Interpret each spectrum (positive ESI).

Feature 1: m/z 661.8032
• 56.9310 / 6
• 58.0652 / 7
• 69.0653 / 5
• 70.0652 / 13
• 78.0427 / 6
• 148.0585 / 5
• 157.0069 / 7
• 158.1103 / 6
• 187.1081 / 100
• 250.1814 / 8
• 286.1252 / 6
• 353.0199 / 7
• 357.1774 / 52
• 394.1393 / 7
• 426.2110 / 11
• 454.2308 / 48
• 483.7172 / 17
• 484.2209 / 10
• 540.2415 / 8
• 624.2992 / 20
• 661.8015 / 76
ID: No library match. No formula scored well. By mass alone: 70.0652 C4H8N+, 58.0652 C3H8N+. CE 20.

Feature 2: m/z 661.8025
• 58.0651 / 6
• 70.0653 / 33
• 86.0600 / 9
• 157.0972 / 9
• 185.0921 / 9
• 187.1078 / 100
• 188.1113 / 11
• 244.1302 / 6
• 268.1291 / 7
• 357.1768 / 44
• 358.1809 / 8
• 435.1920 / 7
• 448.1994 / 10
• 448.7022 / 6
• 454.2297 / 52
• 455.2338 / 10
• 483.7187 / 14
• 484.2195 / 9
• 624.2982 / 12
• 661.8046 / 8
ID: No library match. No formula scored well. By mass alone: 157.0972 C7H13N2O2+, 86.0600 C4H8NO+, 70.0653 C4H8N+, 58.0651 C3H8N+. Commonly read as 70.0653 (proline immonium), though other structures fit. CE 25.

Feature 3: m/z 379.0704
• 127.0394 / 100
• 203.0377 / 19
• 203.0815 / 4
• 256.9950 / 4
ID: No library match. No formula scored well. Losses from the precursor: C6H8O6 to 203.0377. By mass alone: 127.0394 C6H7O3+. CE 25.

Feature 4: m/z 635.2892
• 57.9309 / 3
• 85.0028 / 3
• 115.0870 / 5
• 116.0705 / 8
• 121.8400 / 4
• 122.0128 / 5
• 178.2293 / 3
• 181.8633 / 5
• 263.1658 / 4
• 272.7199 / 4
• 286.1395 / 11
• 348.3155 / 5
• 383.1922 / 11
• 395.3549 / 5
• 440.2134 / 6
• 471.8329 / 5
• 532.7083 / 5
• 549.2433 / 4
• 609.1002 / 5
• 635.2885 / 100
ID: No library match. No formula scored well. By mass alone: 116.0705 C5H10NO2+, 115.0870 C5H11N2O+. CE 15.

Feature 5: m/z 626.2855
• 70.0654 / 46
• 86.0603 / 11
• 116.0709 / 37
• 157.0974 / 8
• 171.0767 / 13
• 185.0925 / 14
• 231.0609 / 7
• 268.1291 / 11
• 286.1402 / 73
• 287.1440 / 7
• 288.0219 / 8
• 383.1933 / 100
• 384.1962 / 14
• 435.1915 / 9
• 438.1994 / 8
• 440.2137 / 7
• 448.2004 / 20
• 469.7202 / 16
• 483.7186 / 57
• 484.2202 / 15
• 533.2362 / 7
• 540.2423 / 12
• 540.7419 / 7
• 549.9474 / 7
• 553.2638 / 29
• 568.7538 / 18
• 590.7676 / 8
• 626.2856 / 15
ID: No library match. No formula scored well. By mass alone: 171.0767 C7H11N2O3+, 157.0974 C7H13N2O2+, 116.0709 C5H10NO2+, 86.0603 C4H8NO+, 70.0654 C4H8N+. Commonly read as 70.0654 (proline immonium), though other structures fit. CE 25.

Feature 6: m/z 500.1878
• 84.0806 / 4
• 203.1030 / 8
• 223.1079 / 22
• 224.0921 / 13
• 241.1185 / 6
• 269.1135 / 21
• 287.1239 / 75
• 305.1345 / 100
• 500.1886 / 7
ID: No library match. Ranked ion formulas (unconfirmed): C21H30N3O11+ (score 0.59, explains 83%). Top candidate: [M+H]+ of C21H29N3O11. Assuming C21H30N3O11+: main product ions: 305.1345 C12H21N2O7+, 287.1239 C12H19N2O6+, 269.1135 C12H17N2O5+, 241.1185 C11H17N2O4+, 224.0921 C11H14NO4+, 223.1079 C11H15N2O3+, 203.1030 C8H15N2O4+, 84.0806 C5H10N+. CE 20.

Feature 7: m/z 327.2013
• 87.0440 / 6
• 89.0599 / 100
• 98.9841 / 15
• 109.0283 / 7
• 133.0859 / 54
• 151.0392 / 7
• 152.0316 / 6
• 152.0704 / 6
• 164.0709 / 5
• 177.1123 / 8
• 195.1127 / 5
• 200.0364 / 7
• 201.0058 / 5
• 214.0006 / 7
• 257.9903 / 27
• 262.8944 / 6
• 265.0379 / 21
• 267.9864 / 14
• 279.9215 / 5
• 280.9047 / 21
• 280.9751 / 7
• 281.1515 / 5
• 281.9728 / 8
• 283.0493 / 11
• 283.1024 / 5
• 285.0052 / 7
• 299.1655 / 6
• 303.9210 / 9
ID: [M+H]+ of C14H30O8; best candidate, uncertain: heptaethylene glycol, OCCOCCOCCOCCOCCOCCOCCO. Class: Organooxygen compounds. CE 25.
Peak assignments: 87.0440 = C4H7O2+; 89.0599 = C4H9O2+; 109.0283 = C6H5O2+; 133.0859 = C6H13O3+; 151.0392 = C8H7O3+; 177.1123 = C8H17O4+
Ranked candidates for C14H30O8 [M+H]+: heptaethylene glycol, OCCOCCOCCOCCOCCOCCOCCO: 0.62; none of these: 0.38

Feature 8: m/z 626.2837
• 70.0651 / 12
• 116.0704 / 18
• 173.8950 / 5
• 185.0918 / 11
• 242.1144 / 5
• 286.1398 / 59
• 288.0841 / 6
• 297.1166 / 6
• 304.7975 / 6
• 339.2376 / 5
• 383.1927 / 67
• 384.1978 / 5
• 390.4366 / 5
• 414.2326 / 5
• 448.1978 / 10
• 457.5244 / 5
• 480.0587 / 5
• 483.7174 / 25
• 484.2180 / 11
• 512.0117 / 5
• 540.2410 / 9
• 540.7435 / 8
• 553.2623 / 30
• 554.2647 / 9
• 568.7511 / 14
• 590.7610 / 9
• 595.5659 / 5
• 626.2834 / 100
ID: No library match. No formula scored well. By mass alone: 116.0704 C5H10NO2+, 70.0651 C4H8N+. Commonly read as 70.0651 (proline immonium), though other structures fit. CE 20.

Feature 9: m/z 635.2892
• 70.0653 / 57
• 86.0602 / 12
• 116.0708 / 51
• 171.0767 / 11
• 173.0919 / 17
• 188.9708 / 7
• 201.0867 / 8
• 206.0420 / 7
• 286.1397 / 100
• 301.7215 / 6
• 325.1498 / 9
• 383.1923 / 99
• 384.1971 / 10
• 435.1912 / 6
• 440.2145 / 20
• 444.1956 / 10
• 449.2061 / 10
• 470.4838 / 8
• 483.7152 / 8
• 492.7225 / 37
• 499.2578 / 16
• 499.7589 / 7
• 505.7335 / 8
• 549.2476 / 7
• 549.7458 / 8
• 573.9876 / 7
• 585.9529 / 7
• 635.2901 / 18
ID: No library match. No formula scored well. By mass alone: 173.0919 C7H13N2O3+, 171.0767 C7H11N2O3+, 116.0708 C5H10NO2+, 86.0602 C4H8NO+, 70.0653 C4H8N+. Commonly read as 70.0653 (proline immonium), though other structures fit. CE 25.

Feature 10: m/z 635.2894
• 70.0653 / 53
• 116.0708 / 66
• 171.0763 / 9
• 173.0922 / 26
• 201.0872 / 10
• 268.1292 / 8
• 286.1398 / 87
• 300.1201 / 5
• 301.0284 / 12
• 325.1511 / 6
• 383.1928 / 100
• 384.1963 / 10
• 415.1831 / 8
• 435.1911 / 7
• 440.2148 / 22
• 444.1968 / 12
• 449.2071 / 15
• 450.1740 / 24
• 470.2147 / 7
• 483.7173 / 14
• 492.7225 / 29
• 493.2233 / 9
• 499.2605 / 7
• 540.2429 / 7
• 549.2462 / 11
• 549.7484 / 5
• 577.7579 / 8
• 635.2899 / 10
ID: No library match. No formula scored well. By mass alone: 173.0922 C7H13N2O3+, 171.0763 C7H11N2O3+, 116.0708 C5H10NO2+, 70.0653 C4H8N+. Commonly read as 70.0653 (proline immonium), though other structures fit. CE 25.

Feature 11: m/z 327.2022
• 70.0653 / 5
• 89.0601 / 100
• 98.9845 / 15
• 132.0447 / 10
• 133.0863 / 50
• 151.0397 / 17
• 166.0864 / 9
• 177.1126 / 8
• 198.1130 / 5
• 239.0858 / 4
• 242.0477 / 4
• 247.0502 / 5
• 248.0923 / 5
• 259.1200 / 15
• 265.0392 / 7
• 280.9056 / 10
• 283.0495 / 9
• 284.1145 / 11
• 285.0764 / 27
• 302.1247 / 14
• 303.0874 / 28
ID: [M+H]+ of C14H30O8; best candidate, uncertain: heptaethylene glycol, OCCOCCOCCOCCOCCOCCOCCO. CE 25.
Peak assignments: 89.0601 = C4H9O2+; 133.0863 = C6H13O3+; 151.0397 = C8H7O3+; 177.1126 = C8H17O4+
Ranked candidates for C14H30O8 [M+H]+: heptaethylene glycol, OCCOCCOCCOCCOCCOCCOCCO: 0.62; none of these: 0.38

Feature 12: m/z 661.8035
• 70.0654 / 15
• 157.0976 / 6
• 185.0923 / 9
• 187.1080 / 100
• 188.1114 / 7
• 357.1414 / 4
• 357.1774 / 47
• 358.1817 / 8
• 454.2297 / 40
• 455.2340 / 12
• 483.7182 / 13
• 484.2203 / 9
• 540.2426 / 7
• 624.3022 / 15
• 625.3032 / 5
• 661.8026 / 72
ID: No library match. No formula scored well. By mass alone: 157.0976 C7H13N2O2+, 70.0654 C4H8N+. CE 20.

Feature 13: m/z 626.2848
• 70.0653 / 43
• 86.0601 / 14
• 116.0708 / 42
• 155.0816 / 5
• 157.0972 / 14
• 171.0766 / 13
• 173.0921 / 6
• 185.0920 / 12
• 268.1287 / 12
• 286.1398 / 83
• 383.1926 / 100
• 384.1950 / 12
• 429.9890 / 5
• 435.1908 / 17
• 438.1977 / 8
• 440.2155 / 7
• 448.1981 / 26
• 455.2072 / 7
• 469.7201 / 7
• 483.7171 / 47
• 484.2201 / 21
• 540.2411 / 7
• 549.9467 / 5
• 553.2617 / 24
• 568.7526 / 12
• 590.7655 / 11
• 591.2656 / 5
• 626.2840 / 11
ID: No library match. No formula scored well. By mass alone: 173.0921 C7H13N2O3+, 171.0766 C7H11N2O3+, 157.0972 C7H13N2O2+, 116.0708 C5H10NO2+, 86.0601 C4H8NO+, 70.0653 C4H8N+. Commonly read as 70.0653 (proline immonium), though other structures fit. CE 25.

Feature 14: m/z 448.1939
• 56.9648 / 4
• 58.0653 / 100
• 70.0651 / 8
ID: Best ion formula, uncertain: C21H31NNaO8+. A better scan would help confirm this. CE 80.
Peak assignments: 58.0653 = C3H8N+; 70.0651 = C4H8N+
Ranked candidates for C21H31NO8 [M+Na]+: O-Desmethyltramadol glucuronide, CN(C)CC1CCCCC1(O)c1cccc(OC2OC(C(=O)O)C(O)C(O)C2O)c1: 0.28; none of these: 0.72

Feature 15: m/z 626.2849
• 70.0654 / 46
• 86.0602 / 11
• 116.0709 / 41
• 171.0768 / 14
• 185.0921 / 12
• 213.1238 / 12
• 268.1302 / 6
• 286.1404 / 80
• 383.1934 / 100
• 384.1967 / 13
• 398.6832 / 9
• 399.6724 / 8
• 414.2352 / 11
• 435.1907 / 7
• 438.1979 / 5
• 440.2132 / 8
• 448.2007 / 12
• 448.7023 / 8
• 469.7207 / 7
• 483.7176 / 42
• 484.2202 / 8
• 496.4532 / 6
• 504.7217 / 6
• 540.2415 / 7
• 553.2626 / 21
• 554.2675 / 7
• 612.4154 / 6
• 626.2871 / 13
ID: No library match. No formula scored well. By mass alone: 171.0768 C7H11N2O3+, 116.0709 C5H10NO2+, 86.0602 C4H8NO+, 70.0654 C4H8N+. Commonly read as 70.0654 (proline immonium), though other structures fit. CE 25.

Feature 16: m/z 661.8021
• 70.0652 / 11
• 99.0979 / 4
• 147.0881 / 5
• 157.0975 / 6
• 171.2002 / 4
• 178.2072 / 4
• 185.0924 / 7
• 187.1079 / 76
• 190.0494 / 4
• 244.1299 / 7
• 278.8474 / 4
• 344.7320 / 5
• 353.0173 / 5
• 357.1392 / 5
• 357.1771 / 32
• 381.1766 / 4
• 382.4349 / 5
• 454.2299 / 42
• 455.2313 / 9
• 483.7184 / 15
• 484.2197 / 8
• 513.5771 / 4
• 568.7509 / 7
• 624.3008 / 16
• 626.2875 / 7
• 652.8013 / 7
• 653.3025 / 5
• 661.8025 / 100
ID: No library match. No formula scored well. By mass alone: 157.0975 C7H13N2O2+, 70.0652 C4H8N+. CE 20.

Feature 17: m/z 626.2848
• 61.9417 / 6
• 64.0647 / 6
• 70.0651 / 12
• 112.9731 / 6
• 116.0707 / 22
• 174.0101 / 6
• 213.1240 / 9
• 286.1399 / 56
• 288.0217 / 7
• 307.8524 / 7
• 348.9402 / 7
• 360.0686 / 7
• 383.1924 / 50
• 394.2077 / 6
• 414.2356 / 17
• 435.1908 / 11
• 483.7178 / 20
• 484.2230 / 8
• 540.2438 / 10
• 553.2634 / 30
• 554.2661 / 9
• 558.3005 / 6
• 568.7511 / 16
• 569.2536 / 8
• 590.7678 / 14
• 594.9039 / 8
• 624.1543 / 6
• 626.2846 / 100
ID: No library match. No formula scored well. By mass alone: 116.0707 C5H10NO2+, 70.0651 C4H8N+. Commonly read as 70.0651 (proline immonium), though other structures fit. CE 20.

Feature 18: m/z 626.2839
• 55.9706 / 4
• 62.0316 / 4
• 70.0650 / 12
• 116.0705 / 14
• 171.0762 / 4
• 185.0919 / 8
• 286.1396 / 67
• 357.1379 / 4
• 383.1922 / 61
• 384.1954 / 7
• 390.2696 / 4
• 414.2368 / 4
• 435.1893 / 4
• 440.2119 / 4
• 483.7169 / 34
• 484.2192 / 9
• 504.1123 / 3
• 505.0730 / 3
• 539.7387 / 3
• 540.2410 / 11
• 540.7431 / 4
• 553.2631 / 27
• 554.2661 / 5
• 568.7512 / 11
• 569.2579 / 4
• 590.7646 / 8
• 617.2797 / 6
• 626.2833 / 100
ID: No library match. No formula scored well. By mass alone: 171.0762 C7H11N2O3+, 116.0705 C5H10NO2+, 70.0650 C4H8N+. Commonly read as 70.0650 (proline immonium), though other structures fit. CE 20.

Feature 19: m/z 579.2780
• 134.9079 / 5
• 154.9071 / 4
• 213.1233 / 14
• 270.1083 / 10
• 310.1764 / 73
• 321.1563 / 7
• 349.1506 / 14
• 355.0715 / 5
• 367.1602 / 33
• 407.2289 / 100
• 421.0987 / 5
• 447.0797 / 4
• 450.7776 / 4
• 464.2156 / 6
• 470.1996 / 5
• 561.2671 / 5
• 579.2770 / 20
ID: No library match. No formula scored well. CE 20.

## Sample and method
Organism listed for the study: Homo sapiens
Project: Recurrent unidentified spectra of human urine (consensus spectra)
